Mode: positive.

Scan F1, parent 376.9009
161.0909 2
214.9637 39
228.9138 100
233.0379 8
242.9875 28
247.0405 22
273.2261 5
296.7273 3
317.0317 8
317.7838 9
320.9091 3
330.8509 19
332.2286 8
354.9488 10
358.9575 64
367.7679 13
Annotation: Likely inorganic or metal-containing ion. tR 1903 s.

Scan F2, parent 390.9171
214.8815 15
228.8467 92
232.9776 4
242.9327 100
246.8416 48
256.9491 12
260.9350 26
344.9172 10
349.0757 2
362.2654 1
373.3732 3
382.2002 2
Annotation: Likely inorganic or metal-containing ion. tR 1883 s.

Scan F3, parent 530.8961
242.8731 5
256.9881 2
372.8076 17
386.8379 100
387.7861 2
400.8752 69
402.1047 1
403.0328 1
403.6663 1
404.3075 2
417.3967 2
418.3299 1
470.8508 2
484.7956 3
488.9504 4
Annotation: Likely inorganic or metal-containing ion. A better scan would help confirm this. tR 1875 s.

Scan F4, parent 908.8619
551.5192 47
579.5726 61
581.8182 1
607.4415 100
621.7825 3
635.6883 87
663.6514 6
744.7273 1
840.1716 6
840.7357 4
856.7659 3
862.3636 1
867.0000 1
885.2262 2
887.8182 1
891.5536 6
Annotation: Ion formula probably C57H114NO6+. tR 1635 s.
Peaks: m/z 579.5726 C38H75O3+

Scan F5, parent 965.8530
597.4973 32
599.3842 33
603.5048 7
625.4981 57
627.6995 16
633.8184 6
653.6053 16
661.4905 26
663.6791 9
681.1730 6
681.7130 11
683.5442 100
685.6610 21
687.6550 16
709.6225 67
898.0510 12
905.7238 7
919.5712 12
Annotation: Ion formula probably C63H113O6+. Some main peaks are unassigned, so the spectrum may be mixed. tR 1629 s.

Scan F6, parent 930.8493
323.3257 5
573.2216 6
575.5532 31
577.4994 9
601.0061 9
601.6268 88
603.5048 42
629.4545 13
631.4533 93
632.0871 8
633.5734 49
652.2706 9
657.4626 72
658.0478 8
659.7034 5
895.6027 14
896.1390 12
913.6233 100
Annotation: The ion is C59H112NO6+. Some main peaks are unassigned, so the spectrum may be mixed. tR 1513 s.

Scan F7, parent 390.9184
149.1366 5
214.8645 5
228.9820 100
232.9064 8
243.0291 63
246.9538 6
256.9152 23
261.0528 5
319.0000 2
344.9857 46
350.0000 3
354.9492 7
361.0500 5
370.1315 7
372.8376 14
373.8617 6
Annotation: Likely inorganic or metal-containing ion. tR 1904 s.

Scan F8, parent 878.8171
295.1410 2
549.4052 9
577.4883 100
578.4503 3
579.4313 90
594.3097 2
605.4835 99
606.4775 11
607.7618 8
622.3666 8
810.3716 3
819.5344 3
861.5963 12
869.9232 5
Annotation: Ion formula probably C55H108NO6+. Some main peaks are unassigned, so the spectrum may be mixed. tR 1522 s.

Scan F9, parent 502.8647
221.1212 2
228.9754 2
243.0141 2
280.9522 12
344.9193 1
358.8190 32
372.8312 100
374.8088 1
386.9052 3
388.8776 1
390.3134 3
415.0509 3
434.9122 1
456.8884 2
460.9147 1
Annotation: Likely inorganic or metal-containing ion. tR 1868 s.

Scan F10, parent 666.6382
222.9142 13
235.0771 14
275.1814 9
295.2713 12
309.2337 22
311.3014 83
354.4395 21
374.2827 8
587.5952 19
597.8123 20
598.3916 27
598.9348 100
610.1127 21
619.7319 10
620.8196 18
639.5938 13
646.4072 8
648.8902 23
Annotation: Ion formula probably C42H84NO4+. Some main peaks are unassigned, so the spectrum may be mixed. tR 1730 s.

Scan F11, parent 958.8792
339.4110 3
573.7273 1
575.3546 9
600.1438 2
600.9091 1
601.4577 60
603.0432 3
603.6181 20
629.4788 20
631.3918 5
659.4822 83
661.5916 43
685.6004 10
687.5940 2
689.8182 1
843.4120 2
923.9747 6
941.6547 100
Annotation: Ion formula probably C61H116NO6+. A better scan would help confirm this. Some main peaks are unassigned, so the spectrum may be mixed. tR 1542 s.

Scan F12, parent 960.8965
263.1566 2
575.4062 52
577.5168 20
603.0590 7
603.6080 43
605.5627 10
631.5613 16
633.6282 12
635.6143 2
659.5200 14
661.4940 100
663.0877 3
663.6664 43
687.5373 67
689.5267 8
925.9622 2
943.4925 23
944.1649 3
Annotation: Ion formula probably C61H118NO6+. Some main peaks are unassigned, so the spectrum may be mixed. tR 1634 s.

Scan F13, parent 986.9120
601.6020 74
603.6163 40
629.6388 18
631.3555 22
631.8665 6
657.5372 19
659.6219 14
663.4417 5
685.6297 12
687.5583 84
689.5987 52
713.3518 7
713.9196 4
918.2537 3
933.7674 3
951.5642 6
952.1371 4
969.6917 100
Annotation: Ion formula probably C63H120NO6+. Some main peaks are unassigned, so the spectrum may be mixed. tR 1594 s.

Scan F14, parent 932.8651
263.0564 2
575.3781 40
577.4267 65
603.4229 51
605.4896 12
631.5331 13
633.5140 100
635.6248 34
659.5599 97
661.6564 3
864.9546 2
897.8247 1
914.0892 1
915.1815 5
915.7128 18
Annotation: Ion formula probably C59H114NO6+. Some main peaks are unassigned, so the spectrum may be mixed. tR 1556 s.

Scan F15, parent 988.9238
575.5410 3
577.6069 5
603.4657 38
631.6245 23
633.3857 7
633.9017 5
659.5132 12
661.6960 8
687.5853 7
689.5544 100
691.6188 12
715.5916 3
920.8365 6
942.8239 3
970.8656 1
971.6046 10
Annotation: Ion formula probably C63H122NO6+. A better scan would help confirm this. Some main peaks are unassigned, so the spectrum may be mixed. tR 1681 s.

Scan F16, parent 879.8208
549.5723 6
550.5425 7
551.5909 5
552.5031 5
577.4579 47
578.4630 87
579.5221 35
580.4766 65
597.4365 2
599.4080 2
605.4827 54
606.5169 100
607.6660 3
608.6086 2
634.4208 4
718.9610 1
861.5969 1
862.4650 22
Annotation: Ion formula probably C55H108NO6+. The selected precursor is its M+1 isotope peak. tR 1519 s.

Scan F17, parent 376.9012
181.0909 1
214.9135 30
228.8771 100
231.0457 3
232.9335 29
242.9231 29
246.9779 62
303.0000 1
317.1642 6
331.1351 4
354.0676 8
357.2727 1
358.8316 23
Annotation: Likely inorganic or metal-containing ion. tR 1896 s.

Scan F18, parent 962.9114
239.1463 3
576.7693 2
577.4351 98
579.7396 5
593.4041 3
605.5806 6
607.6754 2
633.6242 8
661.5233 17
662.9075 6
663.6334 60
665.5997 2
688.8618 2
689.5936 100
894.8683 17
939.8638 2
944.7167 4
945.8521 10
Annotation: Ion formula probably C61H120NO6+. Some main peaks are unassigned, so the spectrum may be mixed. tR 1680 s.

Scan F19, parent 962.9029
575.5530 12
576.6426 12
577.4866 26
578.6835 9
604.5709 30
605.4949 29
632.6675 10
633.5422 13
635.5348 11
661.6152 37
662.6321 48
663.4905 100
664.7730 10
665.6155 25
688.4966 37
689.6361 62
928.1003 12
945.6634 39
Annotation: Ion formula probably C61H120NO6+. Some main peaks are unassigned, so the spectrum may be mixed. tR 1612 s.

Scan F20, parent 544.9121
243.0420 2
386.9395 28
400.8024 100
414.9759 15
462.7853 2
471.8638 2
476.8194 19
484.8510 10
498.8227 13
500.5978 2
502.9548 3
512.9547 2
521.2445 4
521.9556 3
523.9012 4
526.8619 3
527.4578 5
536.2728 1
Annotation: Likely inorganic or metal-containing ion. tR 1897 s.

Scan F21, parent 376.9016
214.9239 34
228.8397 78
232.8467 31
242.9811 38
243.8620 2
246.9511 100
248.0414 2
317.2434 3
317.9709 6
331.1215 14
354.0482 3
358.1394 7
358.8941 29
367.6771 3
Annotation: Likely inorganic or metal-containing ion. tR 1890 s.

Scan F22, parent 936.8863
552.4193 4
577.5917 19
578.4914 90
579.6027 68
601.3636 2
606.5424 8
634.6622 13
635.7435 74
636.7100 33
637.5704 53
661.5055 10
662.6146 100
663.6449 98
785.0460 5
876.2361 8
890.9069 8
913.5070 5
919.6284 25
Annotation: Ion formula probably C59H116NO6+. The selected precursor is its M+2 isotope peak. tR 1618 s.

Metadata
Organism or sample type: Mus musculus
Mass spectrometer: LTQ-FT Thermo Scientific
Study design: Lipid droplets were isolated from hepatocytes of mice that were fed normal chow, fasted, or fed a high-fat diet. Lipidomic profiles of triacylglycerols and phospholipids were compared to see how nutritional stress changes the lipid droplet lipidome.
This injection: treatment: fed normal chow diet; method: TG positive mode LC-MS, LTQ ion trap; genotype: wild type; material: hepatocyte lipid droplets
Project: MetaboLights MTBLS26 - GNPS Lipidomic analysis of lipid droplets from murine hepatocytes reveals distinct signatures for nutritional stress.
Keywords: murine
